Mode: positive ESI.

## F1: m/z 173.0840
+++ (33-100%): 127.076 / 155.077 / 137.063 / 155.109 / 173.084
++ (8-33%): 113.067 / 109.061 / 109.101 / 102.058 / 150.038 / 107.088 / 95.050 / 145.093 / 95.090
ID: Tentative composition C8H13O4+. This scan alone may not settle the call. It comes off at 1.4 min.

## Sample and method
Source: Homo sapiens
Instrument: maXis
Preparation in this study: Swab samples, reversed-phase C18 column, positive ion mode LC-MS on a maXis qTOF instrument.
Material: swab, mouth
Method: C18 column, positive mode, maXis
Dataset: Surferbiome Morocco
